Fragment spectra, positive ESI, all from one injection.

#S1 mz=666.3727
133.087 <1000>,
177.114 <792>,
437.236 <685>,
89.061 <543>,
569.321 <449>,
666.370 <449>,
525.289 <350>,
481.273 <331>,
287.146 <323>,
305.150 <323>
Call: Not annotated. Retention 307 s.

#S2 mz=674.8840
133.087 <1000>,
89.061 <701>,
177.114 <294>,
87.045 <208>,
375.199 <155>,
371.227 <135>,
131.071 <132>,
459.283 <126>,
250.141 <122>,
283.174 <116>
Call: Unknown. Retention 308 s.

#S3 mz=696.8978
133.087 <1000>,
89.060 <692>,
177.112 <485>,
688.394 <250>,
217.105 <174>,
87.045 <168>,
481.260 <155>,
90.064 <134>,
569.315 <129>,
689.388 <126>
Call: Unassigned. Retention 310 s.

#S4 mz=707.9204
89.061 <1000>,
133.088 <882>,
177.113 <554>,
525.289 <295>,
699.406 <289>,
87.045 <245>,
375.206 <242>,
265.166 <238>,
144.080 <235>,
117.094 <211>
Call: Unassigned. Retention 313 s.

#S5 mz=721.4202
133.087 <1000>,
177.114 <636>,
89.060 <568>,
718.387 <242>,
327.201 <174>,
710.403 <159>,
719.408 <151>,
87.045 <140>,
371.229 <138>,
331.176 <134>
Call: Unassigned. Retention 313 s.

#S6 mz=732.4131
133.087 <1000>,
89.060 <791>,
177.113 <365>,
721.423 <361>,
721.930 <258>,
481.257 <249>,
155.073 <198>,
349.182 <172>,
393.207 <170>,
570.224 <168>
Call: Unknown. Retention 314 s.

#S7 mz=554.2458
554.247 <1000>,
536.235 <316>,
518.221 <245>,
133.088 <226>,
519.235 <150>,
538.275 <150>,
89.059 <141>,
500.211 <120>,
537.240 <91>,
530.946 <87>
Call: Not annotated. Retention 318 s.

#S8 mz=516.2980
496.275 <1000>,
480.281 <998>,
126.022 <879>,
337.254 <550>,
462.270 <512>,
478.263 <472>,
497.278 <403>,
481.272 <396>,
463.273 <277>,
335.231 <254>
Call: C26H46NO7S+; most likely C26H45NO7S as [M+H]+. No structure assigned. Retention 322 s.

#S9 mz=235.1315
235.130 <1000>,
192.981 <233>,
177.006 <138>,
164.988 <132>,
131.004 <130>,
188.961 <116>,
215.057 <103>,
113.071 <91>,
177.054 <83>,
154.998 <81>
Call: No annotation. Retention 325 s.

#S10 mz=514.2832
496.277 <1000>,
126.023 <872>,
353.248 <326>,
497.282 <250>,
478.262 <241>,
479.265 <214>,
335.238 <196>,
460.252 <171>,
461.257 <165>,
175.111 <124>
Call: C26H44NO7S+; most likely C26H43NO7S as [M+H]+. No structure assigned. This scan alone may not settle the call. (p = 0.75). Retention 327 s.
Peaks:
496.277 C26H42NO6S+
460.252 C23H40O7S+•
126.023 C2H8NO3S+
Candidates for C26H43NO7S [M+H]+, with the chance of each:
13% 7-oxo-taurodeoxycholate, CC(CCC(=O)NCCS(=O)(=O)O)C1CCC2C3C(=O)CC4CC(O)CCC4(C)C3CC(O)C12C
87% none of these

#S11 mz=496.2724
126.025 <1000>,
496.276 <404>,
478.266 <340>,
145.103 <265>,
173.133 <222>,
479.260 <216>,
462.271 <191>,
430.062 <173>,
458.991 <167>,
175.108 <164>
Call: Tentative composition C26H42NO6S+. Much of the strong signal is not assigned to this ion. Retention 328 s.

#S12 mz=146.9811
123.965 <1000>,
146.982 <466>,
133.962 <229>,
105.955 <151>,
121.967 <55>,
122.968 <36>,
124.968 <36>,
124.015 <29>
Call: Likely inorganic or metal-containing ion. (p = 0.80). Retention 335 s.

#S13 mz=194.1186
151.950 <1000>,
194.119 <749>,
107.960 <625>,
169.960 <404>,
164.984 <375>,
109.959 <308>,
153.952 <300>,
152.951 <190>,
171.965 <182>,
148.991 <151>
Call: Likely inorganic or metal-containing ion. (p = 0.80). Retention 337 s.

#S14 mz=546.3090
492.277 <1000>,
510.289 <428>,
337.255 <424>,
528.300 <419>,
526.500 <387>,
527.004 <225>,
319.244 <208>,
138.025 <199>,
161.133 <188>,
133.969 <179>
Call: Ion formula C27H48NO8S+; adduct and structure open. This scan alone may not settle the call. Retention 337 s.

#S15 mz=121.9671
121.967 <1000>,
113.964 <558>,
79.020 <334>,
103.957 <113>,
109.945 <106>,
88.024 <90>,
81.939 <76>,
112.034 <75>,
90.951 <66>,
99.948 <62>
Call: Likely inorganic or metal-containing ion. This scan alone may not settle the call. (p = 0.78). Retention 340 s.

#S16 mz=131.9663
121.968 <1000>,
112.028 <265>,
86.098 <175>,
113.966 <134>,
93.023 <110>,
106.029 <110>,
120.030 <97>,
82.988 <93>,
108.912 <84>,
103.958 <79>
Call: Likely inorganic or metal-containing ion. This scan alone may not settle the call. (p = 0.61). Retention 340 s.

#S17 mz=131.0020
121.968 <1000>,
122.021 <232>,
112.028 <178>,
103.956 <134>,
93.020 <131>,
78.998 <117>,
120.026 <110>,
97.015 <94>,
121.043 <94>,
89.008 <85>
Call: Likely inorganic or metal-containing ion. This scan alone may not settle the call. (p = 0.75). Retention 341 s.

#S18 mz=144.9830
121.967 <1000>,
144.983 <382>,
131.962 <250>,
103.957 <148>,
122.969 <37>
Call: Probably not a sample metabolite as such: chromium adduct ion, CrC2H7NO3+. This scan alone may not settle the call. (p = 0.84). Retention 346 s.

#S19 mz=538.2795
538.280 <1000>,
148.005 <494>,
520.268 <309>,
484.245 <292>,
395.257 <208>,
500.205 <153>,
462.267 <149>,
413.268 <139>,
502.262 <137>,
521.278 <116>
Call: Mass differences fit 2 H2O to 502.262. Retention 347 s.

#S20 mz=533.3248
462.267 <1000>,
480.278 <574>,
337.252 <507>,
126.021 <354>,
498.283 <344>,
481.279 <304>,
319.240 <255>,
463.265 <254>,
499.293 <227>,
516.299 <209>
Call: Tentatively Taurocholic acid, CC(CCC(=O)NCCS(=O)(=O)O)C1CCC2C3C(O)CC4CC(O)CCC4(C)C3CC(O)C12C or a related isomer (C26H45NO7S, [M+NH4]+). Likely class: Steroids and steroid derivatives. (p = 0.58). Retention 347 s.
Peaks:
481.279 C25H41N2O5S+
463.265 C25H39N2O4S+
337.252 C19H33N2O3+
319.240 C19H31N2O2+

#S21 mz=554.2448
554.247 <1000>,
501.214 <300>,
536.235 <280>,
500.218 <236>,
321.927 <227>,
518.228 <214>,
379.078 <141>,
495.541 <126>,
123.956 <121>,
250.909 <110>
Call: Mass differences fit 2 H2O to 518.228, 3 H2O to 500.218. Tentative formulas, best first: C22H47NNaO7P2S+ (59% of fragment height). Retention 349 s.

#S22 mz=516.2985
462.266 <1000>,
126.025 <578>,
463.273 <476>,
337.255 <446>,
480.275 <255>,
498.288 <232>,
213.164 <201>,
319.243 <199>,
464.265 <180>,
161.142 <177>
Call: Ion formula C26H46NO7S+; adduct and structure open. Retention 350 s.

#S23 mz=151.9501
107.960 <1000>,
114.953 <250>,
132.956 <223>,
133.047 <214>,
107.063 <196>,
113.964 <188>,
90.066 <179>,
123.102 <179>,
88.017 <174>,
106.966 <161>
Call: Likely inorganic or metal-containing ion. This scan alone may not settle the call. (p = 0.78). Retention 353 s.

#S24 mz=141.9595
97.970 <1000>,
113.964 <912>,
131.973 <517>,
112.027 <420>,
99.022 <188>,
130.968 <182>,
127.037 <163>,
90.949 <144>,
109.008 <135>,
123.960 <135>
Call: Likely inorganic or metal-containing ion. This scan alone may not settle the call. (p = 0.77). Retention 354 s.

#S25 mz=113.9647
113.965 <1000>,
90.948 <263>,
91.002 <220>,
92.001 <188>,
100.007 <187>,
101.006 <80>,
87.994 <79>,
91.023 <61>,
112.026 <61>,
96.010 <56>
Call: Probably not a sample metabolite as such: iron adduct ion, FeC2H4NO+. This scan alone may not settle the call. (p = 0.91). Retention 363 s.

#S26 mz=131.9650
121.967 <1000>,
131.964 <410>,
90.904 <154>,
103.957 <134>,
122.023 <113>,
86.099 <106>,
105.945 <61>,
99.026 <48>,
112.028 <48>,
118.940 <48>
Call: Likely inorganic or metal-containing ion. (p = 0.80). Retention 364 s.

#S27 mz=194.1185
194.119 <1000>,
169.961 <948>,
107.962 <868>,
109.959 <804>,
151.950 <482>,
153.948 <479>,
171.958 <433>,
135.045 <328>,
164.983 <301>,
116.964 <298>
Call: Tentative composition C11H16NO2+. This scan alone may not settle the call. Much of the strong signal is not assigned to this ion. Retention 365 s.

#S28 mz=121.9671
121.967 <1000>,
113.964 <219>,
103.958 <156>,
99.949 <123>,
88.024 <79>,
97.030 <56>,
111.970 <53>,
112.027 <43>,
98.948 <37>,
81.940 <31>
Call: Likely inorganic or metal-containing ion. (p = 0.80). Retention 371 s.

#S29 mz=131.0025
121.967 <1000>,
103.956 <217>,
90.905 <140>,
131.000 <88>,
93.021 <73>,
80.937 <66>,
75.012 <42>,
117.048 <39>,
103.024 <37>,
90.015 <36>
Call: Likely inorganic or metal-containing ion. (p = 0.80). Retention 372 s.

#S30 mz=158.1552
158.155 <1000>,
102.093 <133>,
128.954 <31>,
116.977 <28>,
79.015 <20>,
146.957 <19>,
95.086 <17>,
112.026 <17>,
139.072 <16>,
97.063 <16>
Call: Mass differences fit C4H8 to 102.093. Retention 375 s.

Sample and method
Sample origin: Mus musculus
Instrument: maXis 4G
Preparation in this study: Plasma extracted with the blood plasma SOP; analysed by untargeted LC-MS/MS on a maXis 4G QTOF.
Group: germ-free mouse
Study: Nobel twin study blood plasma
Keywords: blood, serum, twins, NAFLD, Cirrhosis
MassIVE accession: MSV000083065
